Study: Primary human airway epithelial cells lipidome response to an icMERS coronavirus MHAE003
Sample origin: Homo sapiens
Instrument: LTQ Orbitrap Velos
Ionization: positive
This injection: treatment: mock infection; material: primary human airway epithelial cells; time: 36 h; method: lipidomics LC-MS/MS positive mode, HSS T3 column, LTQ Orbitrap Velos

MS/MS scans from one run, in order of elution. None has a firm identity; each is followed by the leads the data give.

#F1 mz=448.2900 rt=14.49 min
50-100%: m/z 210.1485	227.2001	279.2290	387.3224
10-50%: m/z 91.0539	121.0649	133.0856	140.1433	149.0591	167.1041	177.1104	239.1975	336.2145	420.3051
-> Small ions: 140.1433 C9H18N+, 91.0539 C7H7+.

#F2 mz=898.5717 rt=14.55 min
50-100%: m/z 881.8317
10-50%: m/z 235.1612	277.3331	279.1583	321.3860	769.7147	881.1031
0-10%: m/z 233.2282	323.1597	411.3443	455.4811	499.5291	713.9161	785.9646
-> Ion formula C44H84NO17+; adduct and structure open. A better scan would help confirm this. Much of the strong signal is not assigned to this ion.

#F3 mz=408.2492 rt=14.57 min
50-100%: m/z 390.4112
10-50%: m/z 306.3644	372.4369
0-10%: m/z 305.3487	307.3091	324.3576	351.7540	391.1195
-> Ion formula probably C21H34N3O5+. A better scan would help confirm this. Much of the strong signal is not assigned to this ion.

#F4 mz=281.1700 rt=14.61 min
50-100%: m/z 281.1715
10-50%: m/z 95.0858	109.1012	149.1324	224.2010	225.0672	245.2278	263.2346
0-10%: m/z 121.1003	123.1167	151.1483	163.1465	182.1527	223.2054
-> Small ions: 151.1483 C11H19+, 149.1324 C11H17+, 123.1167 C9H15+, 109.1012 C8H13+, 95.0858 C7H11+.

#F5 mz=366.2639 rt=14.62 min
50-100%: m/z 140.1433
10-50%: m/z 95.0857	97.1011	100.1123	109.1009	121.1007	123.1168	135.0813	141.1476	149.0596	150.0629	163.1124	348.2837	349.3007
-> Ion formula probably C21H36NO4+. A better scan would help confirm this. Confidence 0.79.
Structure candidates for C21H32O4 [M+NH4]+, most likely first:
- 10% COC(=O)C1(C)CCCC2(C)C1CCC1=CC3(C(C)C)CCC12OO3
- 90% not listed
Peak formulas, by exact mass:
- 163.1124: C11H15O+
- 149.0596: C9H9O2+
- 140.1433: C9H18N+
- 135.0813: C9H11O+
- 123.1168: C9H15+
- 121.1007: C9H13+
- 109.1009: C8H13+
- 100.1123: C6H14N+
- 97.1011: C7H13+
- 95.0857: C7H11+

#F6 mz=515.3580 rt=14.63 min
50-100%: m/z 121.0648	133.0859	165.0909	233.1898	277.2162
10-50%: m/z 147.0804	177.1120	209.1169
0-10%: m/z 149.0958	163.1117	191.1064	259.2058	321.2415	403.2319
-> Tentatively CC(C)(C)CC(C)(C)c1ccc(OCCOCCOCCOCCOCCOCCOCCO)cc1 (C28H50O8, [M+H]+). Class: Benzene and substituted derivatives. Confidence 0.67.
Structure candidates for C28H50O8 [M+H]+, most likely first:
- 67% CC(C)(C)CC(C)(C)c1ccc(OCCOCCOCCOCCOCCOCCOCCO)cc1
- 3% CCCCCCCCc1ccc(OCCOCCOCCOCCOCCOCCOCCO)cc1
- 30% not listed
Peak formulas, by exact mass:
- 403.2319: C20H35O8+ (C8H16 lost)
- 277.2162: C18H29O2+
- 259.2058: C18H27O+
- 233.1898: C16H25O+
- 209.1169: C12H17O3+
- 191.1064: C12H15O2+
- 165.0909: C10H13O2+
- 149.0958: C10H13O+
- 147.0804: C10H11O+
- 121.0648: C8H9O+

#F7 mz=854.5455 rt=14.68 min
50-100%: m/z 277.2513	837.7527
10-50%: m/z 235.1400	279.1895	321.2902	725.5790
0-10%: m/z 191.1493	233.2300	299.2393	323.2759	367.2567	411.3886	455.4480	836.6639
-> Ion formula C42H80NO16+; adduct and structure open. A better scan would help confirm this. Much of the strong signal is not assigned to this ion.

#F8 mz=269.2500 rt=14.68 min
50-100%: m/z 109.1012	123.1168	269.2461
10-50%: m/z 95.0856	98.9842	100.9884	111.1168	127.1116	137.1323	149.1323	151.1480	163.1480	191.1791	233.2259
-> No annotation.
